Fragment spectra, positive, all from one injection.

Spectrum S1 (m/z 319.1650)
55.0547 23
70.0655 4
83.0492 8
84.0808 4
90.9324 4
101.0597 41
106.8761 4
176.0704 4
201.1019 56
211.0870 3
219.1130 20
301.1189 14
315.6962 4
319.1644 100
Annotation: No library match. Tentative formulas, best first: C17H23N2O4+ (73% of fragment height). Under C17H23N2O4+: peaks explained: 219.1130 C12H15N2O2+, 201.1019 C12H13N2O+, 176.0704 C10H10NO2+, 101.0597 C5H9O2+, 84.0808 C5H10N+, 83.0492 C5H7O+, 70.0655 C4H8N+, 55.0547 C4H7+. Elutes at 59 s.

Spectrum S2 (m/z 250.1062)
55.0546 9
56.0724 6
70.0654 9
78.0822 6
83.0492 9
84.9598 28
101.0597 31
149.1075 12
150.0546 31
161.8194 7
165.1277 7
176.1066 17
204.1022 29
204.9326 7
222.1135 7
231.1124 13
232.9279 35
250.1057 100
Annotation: Tentative composition C13H16NO4+. This spectrum alone may not be enough to confirm it. Elutes at 59 s.
Assigned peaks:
  55.0546 C4H7+ (C9H9NO4 lost)
  70.0654 C4H8N+ (C9H8O4 lost)
  83.0492 C5H7O+ (C8H9NO3 lost)
  101.0597 C5H9O2+ (C8H7NO2 lost)
  150.0546 C8H8NO2+ (C5H8O2 lost)
  176.1066 C11H14NO+ (C2H2O3 lost)
  204.1022 C12H14NO2+ (CH2O2 lost)
  222.1135 C12H16NO3+ (CO lost)
  250.1057 C13H16NO4+ (precursor)

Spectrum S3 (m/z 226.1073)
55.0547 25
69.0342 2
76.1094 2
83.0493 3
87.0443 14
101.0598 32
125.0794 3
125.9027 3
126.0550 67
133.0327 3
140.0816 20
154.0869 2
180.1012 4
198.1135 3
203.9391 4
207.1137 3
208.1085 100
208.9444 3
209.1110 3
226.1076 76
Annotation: Likely formula C11H15NO4 ([M+H]+, ion C11H16NO4+). Elutes at 61 s.
Assigned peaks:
  55.0547 C4H7+ (C7H9NO4 lost)
  87.0443 C4H7O2+ (C7H9NO2 lost)
  101.0598 C5H9O2+ (C6H7NO2 lost)
  126.0550 C6H8NO2+ (C5H8O2 lost)
  226.1076 C11H16NO4+ (precursor)

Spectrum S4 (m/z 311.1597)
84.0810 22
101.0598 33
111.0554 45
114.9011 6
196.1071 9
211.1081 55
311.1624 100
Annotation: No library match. Tentative formulas, best first: C15H23N2O5+ (82% of fragment height). The first would be C15H22N2O5 as [M+H]+. Under C15H23N2O5+: assigned ions: 211.1081 C10H15N2O3+, 111.0554 C5H7N2O+, 101.0598 C5H9O2+, 84.0810 C5H10N+. Elutes at 61 s.

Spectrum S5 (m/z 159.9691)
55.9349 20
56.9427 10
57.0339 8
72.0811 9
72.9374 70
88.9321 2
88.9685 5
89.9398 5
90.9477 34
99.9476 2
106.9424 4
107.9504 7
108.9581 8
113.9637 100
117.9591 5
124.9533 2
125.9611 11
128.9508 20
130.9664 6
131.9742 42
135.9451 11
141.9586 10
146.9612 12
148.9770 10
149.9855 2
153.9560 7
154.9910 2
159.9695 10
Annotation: Likely inorganic or metal-containing ion. Elutes at 62 s.

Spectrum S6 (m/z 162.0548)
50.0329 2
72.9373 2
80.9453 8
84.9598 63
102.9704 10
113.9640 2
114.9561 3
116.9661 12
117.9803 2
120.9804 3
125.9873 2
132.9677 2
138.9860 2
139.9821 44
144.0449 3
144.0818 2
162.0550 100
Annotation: Composition C9H8NO2+; not identified further. Possibly formed in the source. Much of the strong signal is not assigned to this ion. Elutes at 64 s.

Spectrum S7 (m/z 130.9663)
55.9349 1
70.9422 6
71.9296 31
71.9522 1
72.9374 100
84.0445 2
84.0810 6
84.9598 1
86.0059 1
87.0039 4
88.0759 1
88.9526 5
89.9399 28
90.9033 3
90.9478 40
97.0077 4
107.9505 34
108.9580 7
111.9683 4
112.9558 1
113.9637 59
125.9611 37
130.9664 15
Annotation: Likely inorganic or metal-containing ion. Elutes at 65 s.

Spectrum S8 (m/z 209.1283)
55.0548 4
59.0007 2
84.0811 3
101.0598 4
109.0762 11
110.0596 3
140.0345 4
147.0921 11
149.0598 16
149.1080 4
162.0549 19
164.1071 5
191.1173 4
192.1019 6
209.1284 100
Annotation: Composition C11H17N2O2+; not identified further. Elutes at 66 s.
Assigned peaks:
  55.0548 C4H7+ (C7H10N2O2 lost)
  84.0811 C5H10N+ (C6H7NO2 lost)
  101.0598 C5H9O2+ (C6H8N2 lost)
  109.0762 C6H9N2+ (C5H8O2 lost)
  110.0596 C6H8NO+ (C5H9NO lost)
  147.0921 C9H11N2+ (C2H6O2 lost)
  149.0598 C9H9O2+ (C2H8N2 lost)
  149.1080 C9H13N2+ (C2H4O2 lost)
  164.1071 C10H14NO+ (CH3NO lost)
  191.1173 C11H15N2O+ (H2O lost)
  192.1019 C11H14NO2+ (NH3 lost)
  209.1284 C11H17N2O2+ (precursor)

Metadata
Sample origin: Rattus norvegicus
Instrument: Q Exactive
Preparation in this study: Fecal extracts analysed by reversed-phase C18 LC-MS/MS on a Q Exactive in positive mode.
Material: feces
Treatment: prebiotic diet
Title: ONR Primary - Rat - fecal
Repository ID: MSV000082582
